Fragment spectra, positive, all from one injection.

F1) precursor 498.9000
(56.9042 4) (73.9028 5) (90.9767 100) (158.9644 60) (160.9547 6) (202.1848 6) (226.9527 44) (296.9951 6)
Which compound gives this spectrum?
Likely salt cluster ion: C7H3O10F6Na6+. RT 490 s.

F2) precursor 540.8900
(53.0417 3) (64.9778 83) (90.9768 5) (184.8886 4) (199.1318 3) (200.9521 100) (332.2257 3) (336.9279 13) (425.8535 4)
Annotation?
Reads as inorganic or metal-containing ion. RT 491 s.

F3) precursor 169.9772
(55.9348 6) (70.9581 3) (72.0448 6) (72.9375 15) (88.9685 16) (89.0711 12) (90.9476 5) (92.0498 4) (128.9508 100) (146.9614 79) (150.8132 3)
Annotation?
Reads as inorganic or metal-containing ion. RT 492 s.

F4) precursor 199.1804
(64.9776 3) (74.0968 55)[C4H12N+] (83.0857 3) (90.9767 100) (91.0543 43)[C7H7+] (92.0577 5) (100.0759 25)[C5H10NO+] (115.9642 6) (117.9595 38) (133.9744 3) (135.9703 9) (158.1537 26)[C9H20NO+] (199.1808 16)[precursor]
Identity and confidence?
Best ion formula, uncertain: C11H23N2O+. Class: Organic carbonic acids and derivatives. RT 492 s.
Candidates for C11H22N2O [M+H]+, with the chance of each: 3-cyclohexyl-1,1-diethylurea, CCN(CC)C(=O)NC1CCCCC1 (0.49); other (0.51)

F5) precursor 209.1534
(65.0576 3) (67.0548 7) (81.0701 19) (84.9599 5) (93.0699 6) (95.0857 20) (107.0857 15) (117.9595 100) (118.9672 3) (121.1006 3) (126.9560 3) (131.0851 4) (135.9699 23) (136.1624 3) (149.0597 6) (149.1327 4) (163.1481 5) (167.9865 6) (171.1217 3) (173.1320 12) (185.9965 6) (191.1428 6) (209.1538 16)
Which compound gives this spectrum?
Best ion formula, uncertain: C13H21O2+. Some main peaks are unassigned, so the spectrum may be mixed. RT 492 s.

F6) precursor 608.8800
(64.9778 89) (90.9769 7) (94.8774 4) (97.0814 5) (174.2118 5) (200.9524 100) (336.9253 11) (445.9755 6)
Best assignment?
Reads as inorganic or metal-containing ion. RT 497 s.

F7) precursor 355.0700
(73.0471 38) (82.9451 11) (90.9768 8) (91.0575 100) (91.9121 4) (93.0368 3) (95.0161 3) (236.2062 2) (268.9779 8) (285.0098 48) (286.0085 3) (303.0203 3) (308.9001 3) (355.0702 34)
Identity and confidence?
Reads as siloxane background ion. RT 497 s.

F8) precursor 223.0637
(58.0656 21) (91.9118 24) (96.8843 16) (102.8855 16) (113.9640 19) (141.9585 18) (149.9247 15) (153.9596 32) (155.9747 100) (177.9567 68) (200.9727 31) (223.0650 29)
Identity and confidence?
Reads as inorganic or metal-containing ion. RT 497 s.

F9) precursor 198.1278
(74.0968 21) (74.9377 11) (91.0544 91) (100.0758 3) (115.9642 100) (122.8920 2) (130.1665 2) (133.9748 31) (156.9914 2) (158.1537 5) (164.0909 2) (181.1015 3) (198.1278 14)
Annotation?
Composition C14H16N+; not identified further. Some main peaks are unassigned, so the spectrum may be mixed. RT 501 s.

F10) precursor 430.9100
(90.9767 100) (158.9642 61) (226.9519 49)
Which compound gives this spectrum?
Reads as inorganic or metal-containing ion. RT 501 s.

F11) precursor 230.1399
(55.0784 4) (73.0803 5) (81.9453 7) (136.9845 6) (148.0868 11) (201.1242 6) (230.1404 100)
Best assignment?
Composition C12H16N5+; not identified further. A better scan would help confirm this. RT 503 s.

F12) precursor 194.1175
(58.0657 21)[C3H8N+] (70.9422 1) (107.0493 3)[C7H7O+] (111.9684 7) (111.9843 2) (112.9666 6) (129.9791 5) (130.9668 3) (130.9774 1) (135.0441 56)[C8H7O2+] (136.0477 2) (148.9774 7) (194.1178 100)[precursor]
Best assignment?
C11H16NO2+; most likely C11H16NO2 as [M]+. No structure assigned. RT 508 s.
Candidates for C11H16NO2 [M]+, with the chance of each: (4-carboxyphenyl)methyl-trimethylazanium, C[N+](C)(C)Cc1ccc(C(=O)O)cc1 (0.53); other (0.47)

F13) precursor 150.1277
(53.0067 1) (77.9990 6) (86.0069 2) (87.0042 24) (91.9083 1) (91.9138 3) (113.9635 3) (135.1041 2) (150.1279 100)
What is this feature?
Best ion formula, uncertain: C10H16N+. RT 512 s.

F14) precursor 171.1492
(55.0549 2) (72.0448 56)[C3H6NO+] (72.9377 14) (83.0857 15)[C6H11+] (89.0711 85)[C3H9N2O+] (99.9483 4) (100.1122 3) (116.9723 3) (125.9622 3) (129.9586 3) (130.9669 4) (147.9695 10) (148.9776 17) (171.1494 100)[precursor]
Annotation?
Tentatively 3-Cyclohexyl-1,1-dimethylurea, CN(C)C(=O)NC1CCCCC1 (C9H18N2O, [M+H]+). RT 513 s.
Candidates for C9H18N2O [M+H]+, with the chance of each: 3-Cyclohexyl-1,1-dimethylurea, CN(C)C(=O)NC1CCCCC1 (0.59); other (0.41)

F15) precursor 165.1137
(67.0546 5)[C5H7+] (83.0607 53)[C4H7N2+] (83.9302 6) (107.0604 75)[C6H7N2+] (113.9638 10) (115.9642 48) (116.9723 8) (124.0871 100)[C6H10N3+] (125.0821 14)[C5H9N4+] (133.9747 24) (142.9672 90) (148.0871 98)[C8H10N3+] (165.1141 87)[precursor]
Which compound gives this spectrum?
Best ion formula, uncertain: C8H13N4+. RT 518 s.

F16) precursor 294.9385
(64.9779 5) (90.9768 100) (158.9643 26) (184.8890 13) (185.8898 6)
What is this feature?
Reads as inorganic or metal-containing ion. RT 519 s.

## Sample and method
Source: Rattus norvegicus
Mass spectrometer: Q Exactive
Preparation in this study: Fecal extracts analysed by reversed-phase C18 LC-MS/MS on a Q Exactive in positive mode.
Treatment: control diet
Material: feces
Setting: normal light-dark cycle
Project: ONR Primary - Rat - fecal
